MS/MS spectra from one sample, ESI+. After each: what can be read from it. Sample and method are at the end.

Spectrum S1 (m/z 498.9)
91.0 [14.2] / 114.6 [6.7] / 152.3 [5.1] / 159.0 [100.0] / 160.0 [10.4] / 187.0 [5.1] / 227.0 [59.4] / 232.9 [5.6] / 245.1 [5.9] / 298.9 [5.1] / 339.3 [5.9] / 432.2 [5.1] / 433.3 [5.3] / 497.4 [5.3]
Likely inorganic or metal-containing ion. This scan alone may not settle the call. tR 2839 s.

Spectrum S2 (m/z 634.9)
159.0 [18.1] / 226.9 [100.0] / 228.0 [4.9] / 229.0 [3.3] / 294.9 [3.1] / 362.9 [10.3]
Likely inorganic or metal-containing ion. This scan alone may not settle the call. tR 2860 s.

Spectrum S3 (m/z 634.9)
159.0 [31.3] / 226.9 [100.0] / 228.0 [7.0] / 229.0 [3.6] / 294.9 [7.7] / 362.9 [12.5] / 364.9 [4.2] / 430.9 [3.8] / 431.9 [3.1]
Likely inorganic or metal-containing ion. This scan alone may not settle the call. tR 2894 s.

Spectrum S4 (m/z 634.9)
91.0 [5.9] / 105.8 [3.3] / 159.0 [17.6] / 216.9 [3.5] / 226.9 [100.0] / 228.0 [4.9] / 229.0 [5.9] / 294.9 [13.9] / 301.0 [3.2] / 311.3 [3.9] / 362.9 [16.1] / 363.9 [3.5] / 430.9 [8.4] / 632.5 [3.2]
Likely inorganic or metal-containing ion. This scan alone may not settle the call. tR 2882 s.

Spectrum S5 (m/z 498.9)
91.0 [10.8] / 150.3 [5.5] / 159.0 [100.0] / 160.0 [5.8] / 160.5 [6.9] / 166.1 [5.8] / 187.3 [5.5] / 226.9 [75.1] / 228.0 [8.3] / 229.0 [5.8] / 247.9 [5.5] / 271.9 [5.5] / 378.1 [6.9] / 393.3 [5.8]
Likely inorganic or metal-containing ion. This scan alone may not settle the call. tR 2858 s.

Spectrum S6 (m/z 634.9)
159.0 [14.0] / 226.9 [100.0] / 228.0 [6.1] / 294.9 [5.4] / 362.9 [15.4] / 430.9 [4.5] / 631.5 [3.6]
Likely inorganic or metal-containing ion. This scan alone may not settle the call. tR 2868 s.

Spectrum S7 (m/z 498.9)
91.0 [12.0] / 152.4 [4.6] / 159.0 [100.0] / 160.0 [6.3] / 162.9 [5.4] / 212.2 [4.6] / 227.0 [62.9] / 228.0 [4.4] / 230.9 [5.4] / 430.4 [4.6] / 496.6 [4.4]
Likely inorganic or metal-containing ion. This scan alone may not settle the call. tR 2850 s.

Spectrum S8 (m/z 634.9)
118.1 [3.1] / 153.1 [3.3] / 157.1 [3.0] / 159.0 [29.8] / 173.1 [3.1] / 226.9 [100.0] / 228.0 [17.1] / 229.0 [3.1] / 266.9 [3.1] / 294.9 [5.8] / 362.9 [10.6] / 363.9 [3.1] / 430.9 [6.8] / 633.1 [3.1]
Likely inorganic or metal-containing ion. This scan alone may not settle the call. tR 2900 s.

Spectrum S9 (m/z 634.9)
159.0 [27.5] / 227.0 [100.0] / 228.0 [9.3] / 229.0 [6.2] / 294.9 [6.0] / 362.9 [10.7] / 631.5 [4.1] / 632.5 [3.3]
Likely inorganic or metal-containing ion. This scan alone may not settle the call. tR 2915 s.

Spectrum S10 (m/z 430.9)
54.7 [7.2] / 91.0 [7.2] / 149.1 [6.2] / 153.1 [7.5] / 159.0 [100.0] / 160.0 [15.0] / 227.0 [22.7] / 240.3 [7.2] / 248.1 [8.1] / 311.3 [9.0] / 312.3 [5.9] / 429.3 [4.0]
Likely inorganic or metal-containing ion. This scan alone may not settle the call. tR 2878 s.

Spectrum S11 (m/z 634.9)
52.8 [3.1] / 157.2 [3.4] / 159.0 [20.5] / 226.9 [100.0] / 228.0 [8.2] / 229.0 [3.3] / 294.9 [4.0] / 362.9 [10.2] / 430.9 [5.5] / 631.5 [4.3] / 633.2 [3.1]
Likely inorganic or metal-containing ion. This scan alone may not settle the call. tR 2840 s.

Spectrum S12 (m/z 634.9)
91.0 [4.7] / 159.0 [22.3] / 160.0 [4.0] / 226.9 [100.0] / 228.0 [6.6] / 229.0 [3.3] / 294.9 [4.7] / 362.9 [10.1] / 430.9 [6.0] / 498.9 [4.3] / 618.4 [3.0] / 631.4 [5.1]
Likely inorganic or metal-containing ion. This scan alone may not settle the call. tR 2896 s.

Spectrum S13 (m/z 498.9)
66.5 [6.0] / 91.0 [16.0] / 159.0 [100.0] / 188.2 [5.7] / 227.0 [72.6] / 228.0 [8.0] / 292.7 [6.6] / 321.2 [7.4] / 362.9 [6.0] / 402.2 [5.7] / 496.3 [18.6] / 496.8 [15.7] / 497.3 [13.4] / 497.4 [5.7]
Likely inorganic or metal-containing ion. This scan alone may not settle the call. tR 2873 s.

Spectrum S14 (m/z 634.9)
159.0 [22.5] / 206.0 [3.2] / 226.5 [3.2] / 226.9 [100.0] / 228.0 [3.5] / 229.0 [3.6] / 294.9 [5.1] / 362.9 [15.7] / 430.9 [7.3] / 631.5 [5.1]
Likely inorganic or metal-containing ion. This scan alone may not settle the call. tR 2874 s.

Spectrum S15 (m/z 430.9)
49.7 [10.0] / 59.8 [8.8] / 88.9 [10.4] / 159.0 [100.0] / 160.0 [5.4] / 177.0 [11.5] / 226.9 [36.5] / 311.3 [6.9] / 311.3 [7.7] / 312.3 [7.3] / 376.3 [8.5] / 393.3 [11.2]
Likely inorganic or metal-containing ion. This scan alone may not settle the call. tR 2874 s.

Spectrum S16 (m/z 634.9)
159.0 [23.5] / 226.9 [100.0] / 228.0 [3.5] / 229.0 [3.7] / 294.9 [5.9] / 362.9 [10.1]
Likely inorganic or metal-containing ion. This scan alone may not settle the call. tR 2898 s.

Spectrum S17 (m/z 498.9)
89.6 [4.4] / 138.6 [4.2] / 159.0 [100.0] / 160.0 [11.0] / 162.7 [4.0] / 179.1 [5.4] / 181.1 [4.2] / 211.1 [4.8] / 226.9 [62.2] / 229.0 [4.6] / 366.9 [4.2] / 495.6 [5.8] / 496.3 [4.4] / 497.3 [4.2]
Likely inorganic or metal-containing ion. This scan alone may not settle the call. tR 2861 s.

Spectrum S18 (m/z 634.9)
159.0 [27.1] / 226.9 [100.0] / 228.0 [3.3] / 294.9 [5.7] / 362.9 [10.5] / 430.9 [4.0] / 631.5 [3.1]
Likely inorganic or metal-containing ion. This scan alone may not settle the call. tR 2890 s.

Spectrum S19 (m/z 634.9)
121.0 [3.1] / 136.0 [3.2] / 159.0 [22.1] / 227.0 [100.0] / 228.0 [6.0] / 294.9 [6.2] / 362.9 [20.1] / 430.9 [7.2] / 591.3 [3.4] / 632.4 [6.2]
Likely inorganic or metal-containing ion. This scan alone may not settle the call. tR 2863 s.

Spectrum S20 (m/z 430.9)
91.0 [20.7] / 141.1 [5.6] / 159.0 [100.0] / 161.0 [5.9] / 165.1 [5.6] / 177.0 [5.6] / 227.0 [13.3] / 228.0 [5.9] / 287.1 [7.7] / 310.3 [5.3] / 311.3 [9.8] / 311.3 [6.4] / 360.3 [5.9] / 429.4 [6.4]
Likely inorganic or metal-containing ion. This scan alone may not settle the call. tR 2862 s.

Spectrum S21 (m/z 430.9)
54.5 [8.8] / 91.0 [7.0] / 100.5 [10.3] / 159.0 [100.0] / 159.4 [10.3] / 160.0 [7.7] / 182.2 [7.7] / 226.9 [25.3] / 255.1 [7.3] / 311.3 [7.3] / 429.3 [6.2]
Likely inorganic or metal-containing ion. This scan alone may not settle the call. tR 2907 s.

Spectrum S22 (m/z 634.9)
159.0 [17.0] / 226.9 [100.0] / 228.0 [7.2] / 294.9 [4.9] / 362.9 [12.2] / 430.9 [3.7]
Likely inorganic or metal-containing ion. This scan alone may not settle the call. tR 2903 s.

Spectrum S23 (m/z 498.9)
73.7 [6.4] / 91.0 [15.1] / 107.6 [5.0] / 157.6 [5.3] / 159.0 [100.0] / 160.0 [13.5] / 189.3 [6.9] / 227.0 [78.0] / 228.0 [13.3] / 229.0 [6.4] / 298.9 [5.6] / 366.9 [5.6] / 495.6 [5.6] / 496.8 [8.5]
Likely inorganic or metal-containing ion. This scan alone may not settle the call. tR 2878 s.

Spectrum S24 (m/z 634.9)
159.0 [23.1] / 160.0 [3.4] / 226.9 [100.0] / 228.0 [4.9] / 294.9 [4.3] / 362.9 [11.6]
Likely inorganic or metal-containing ion. This scan alone may not settle the call. tR 2916 s.

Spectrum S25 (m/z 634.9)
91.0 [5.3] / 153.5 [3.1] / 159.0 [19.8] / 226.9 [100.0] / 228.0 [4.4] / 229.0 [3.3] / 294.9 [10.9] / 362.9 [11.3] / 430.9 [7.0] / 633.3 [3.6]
Likely inorganic or metal-containing ion. This scan alone may not settle the call. tR 2886 s.

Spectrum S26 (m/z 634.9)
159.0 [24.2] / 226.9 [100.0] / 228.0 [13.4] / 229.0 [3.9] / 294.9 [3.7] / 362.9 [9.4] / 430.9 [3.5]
Likely inorganic or metal-containing ion. This scan alone may not settle the call. tR 2870 s.

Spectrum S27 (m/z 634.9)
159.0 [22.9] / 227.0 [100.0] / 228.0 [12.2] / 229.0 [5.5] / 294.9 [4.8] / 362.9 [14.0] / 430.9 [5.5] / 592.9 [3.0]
Likely inorganic or metal-containing ion. This scan alone may not settle the call. tR 2907 s.

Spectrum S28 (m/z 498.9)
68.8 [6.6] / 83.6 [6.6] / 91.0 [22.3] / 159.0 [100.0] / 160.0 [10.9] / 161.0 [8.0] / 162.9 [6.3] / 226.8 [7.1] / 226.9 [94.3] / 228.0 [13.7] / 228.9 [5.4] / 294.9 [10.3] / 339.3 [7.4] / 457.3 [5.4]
Likely inorganic or metal-containing ion. This scan alone may not settle the call. tR 2836 s.

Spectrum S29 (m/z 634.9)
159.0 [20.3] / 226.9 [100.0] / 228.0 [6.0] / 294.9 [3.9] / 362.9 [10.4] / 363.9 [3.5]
Likely inorganic or metal-containing ion. This scan alone may not settle the call. tR 2918 s.

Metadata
Organism: Homo sapiens
MS platform: maXis
Sample: material: sputum; clinical group: non-CF healthy; method: maXis instrument, HPLC
Study: CF sputum HPLC CF v non-CF maxis
